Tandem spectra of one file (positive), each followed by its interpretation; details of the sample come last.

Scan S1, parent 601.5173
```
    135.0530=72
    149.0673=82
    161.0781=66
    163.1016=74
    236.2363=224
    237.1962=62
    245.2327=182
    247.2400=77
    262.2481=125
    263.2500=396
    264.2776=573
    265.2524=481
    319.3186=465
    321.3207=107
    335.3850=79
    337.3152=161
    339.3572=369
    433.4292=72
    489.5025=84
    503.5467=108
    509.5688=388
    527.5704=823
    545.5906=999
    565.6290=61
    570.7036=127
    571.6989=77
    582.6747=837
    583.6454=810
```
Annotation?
Ion formula probably C39H69O4+. Some main peaks are unassigned, so the spectrum may be mixed. Eluted at 59.5 min.

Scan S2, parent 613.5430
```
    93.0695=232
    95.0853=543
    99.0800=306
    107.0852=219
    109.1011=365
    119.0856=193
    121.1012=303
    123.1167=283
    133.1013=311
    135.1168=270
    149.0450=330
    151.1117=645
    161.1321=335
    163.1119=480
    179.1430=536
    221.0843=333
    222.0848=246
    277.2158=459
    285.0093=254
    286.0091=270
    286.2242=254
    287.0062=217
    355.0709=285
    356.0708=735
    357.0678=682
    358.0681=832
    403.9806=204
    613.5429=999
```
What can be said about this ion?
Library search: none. Formula: undetermined. By mass alone: 161.1321 C12H17+, 135.1168 C10H15+, 133.1013 C10H13+, 123.1167 C9H15+, 121.1012 C9H13+, 119.0856 C9H11+, 109.1011 C8H13+, 107.0852 C8H11+, 95.0853 C7H11+, 93.0695 C7H9+. Eluted at 58.4 min.

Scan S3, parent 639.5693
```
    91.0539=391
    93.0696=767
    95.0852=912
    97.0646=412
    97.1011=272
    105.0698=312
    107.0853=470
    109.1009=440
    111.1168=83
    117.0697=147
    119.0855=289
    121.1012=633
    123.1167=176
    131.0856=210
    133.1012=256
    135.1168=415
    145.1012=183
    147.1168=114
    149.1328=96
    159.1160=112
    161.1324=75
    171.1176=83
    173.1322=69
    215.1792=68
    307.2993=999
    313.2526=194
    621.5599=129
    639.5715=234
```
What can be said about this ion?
Ion formula probably C43H75O3+. Eluted at 60.5 min.
Peak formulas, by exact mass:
  91.0539 C7H7+
  93.0696 C7H9+
  95.0852 C7H11+
  97.0646 C6H9O+
  97.1011 C7H13+
  105.0698 C8H9+
  107.0853 C8H11+
  109.1009 C8H13+
  111.1168 C8H15+
  117.0697 C9H9+
  119.0855 C9H11+
  121.1012 C9H13+
  123.1167 C9H15+
  131.0856 C10H11+
  133.1012 C10H13+
  135.1168 C10H15+
  145.1012 C11H13+
  147.1168 C11H15+
  149.1328 C11H17+
  159.1160 C12H15+
  161.1324 C12H17+
  171.1176 C13H15+
  173.1322 C13H17+
  215.1792 C16H23+
  307.2993 C21H39O+
  313.2526 C22H33O+
  621.5599 C43H73O2+
  639.5715 C43H75O3+ (precursor)

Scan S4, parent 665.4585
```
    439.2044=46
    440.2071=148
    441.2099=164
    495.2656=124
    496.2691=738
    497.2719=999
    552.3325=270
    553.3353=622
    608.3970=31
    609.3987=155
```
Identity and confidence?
Composition C42H64O4P+; not identified further. What was isolated is the M+2 isotope of that ion. Eluted at 58.6 min.

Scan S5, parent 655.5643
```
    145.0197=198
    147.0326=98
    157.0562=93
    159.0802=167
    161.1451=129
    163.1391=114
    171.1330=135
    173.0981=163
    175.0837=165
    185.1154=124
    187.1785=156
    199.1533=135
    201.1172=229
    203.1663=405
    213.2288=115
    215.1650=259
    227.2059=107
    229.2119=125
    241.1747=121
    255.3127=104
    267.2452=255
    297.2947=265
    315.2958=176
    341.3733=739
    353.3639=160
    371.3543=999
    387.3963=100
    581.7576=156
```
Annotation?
Composition C43H75O4+; not identified further. This scan alone may not settle the call. Some main peaks are unassigned, so the spectrum may be mixed. Eluted at 58.7 min.

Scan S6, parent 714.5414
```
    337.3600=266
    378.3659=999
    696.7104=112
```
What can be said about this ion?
Composition C40H77NO7P+; not identified further. This scan alone may not settle the call. Some main peaks are unassigned, so the spectrum may be mixed. Eluted at 57.4 min.

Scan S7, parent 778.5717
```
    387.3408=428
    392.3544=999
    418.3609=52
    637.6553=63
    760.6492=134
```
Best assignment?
Composition C45H81NO7P+; not identified further. Class: Glycerophospholipids. This scan alone may not settle the call. Eluted at 58.7 min.
Peak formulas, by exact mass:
  392.3544 C25H46NO2+

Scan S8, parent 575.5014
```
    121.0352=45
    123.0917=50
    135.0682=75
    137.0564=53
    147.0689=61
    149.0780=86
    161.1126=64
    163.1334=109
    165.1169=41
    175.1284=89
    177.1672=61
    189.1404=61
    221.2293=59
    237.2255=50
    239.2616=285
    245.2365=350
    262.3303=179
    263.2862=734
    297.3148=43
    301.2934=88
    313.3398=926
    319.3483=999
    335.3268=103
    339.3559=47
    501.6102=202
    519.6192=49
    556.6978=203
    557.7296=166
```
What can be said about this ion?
Composition C37H67O4+; not identified further. This scan alone may not settle the call. Some main peaks are unassigned, so the spectrum may be mixed. Eluted at 59.1 min.

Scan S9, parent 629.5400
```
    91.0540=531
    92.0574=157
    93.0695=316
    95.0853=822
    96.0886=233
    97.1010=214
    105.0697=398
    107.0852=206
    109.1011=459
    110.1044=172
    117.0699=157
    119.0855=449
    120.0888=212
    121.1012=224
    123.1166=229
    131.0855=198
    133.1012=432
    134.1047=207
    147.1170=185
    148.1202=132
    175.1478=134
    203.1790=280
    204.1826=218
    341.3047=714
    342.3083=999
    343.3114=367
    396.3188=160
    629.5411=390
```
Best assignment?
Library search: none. Formula: undetermined. By mass alone: 147.1170 C11H15+, 133.1012 C10H13+, 131.0855 C10H11+, 123.1166 C9H15+, 121.1012 C9H13+, 119.0855 C9H11+, 117.0699 C9H9+, 109.1011 C8H13+, 107.0852 C8H11+, 105.0697 C8H9+, 97.1010 C7H13+, 95.0853 C7H11+, 93.0695 C7H9+, 91.0540 C7H7+. Eluted at 56.9 min.

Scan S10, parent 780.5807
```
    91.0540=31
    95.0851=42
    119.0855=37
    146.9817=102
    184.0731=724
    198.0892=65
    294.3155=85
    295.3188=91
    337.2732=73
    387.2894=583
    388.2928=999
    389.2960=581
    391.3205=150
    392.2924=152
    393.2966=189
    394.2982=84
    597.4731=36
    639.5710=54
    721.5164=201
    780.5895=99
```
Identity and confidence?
Ion formula probably C45H81NO7P+. What was isolated is the M+2 isotope of that ion. Eluted at 59.6 min.

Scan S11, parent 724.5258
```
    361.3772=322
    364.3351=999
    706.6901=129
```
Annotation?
Tentatively the lipid PE 36:3 (C41H76NO8P, [M+H-H2O]+). Eluted at 56.4 min.

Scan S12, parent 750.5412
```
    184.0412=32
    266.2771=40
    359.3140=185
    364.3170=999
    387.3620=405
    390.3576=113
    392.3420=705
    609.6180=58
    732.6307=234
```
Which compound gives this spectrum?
Ion formula probably C43H77NO7P+. Eluted at 56.8 min.
Peak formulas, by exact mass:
  359.3140 C21H43O4+
  387.3620 C27H47O+
  390.3576 C22H48NO4+

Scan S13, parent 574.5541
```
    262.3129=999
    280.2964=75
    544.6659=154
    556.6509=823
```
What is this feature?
Composition C38H72NO2+; not identified further. This scan alone may not settle the call. Some main peaks are unassigned, so the spectrum may be mixed. Eluted at 59.3 min.

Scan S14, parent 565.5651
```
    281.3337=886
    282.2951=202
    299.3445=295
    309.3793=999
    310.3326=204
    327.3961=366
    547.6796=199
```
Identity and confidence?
Composition C36H73N2O2+; not identified further. This scan alone may not settle the call. Some main peaks are unassigned, so the spectrum may be mixed. Eluted at 60.1 min.

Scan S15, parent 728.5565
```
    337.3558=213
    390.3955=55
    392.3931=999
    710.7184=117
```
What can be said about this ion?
Ion formula probably C41H79NO7P+. Some main peaks are unassigned, so the spectrum may be mixed. Eluted at 59.2 min.

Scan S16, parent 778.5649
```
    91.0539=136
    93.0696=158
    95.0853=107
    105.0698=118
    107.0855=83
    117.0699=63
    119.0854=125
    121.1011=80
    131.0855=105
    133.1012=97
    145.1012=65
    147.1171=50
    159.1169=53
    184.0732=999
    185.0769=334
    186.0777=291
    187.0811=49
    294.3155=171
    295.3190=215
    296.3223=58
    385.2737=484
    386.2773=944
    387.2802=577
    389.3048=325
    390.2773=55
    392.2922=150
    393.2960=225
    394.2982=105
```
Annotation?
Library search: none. Formula: undetermined. By mass alone: 159.1169 C12H15+, 145.1012 C11H13+, 133.1012 C10H13+, 131.0855 C10H11+, 121.1011 C9H13+, 119.0854 C9H11+, 117.0699 C9H9+, 107.0855 C8H11+, 105.0698 C8H9+, 95.0853 C7H11+, 93.0696 C7H9+, 91.0539 C7H7+. Eluted at 57.7 min.

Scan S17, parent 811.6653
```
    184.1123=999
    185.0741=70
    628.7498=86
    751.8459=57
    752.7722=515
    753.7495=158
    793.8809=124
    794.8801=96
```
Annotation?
Tentatively the lipid SM 42:3;O2 (C47H91N2O6P, [M+H]+). Eluted at 59.7 min.
Peak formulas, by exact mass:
  184.1123 C13H14N+

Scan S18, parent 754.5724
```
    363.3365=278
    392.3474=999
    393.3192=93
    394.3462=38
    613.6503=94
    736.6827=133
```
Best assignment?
Composition C43H81NO7P+; not identified further. This scan alone may not settle the call. Eluted at 60.7 min.

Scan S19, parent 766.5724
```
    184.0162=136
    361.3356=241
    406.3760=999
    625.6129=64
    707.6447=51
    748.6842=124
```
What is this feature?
Composition C44H81NO7P+; not identified further. This scan alone may not settle the call. Eluted at 60.0 min.

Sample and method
Source: Papio anubis
Instrument: LTQ Orbitrap Velos (Thermo Scientific)
Study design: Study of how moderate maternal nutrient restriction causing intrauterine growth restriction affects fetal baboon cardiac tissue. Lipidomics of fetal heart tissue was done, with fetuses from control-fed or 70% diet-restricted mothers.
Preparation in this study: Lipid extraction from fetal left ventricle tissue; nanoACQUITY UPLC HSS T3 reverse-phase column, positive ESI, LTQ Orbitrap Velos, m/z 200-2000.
Sample metadata: material: fetal cardiac tissue
Dataset: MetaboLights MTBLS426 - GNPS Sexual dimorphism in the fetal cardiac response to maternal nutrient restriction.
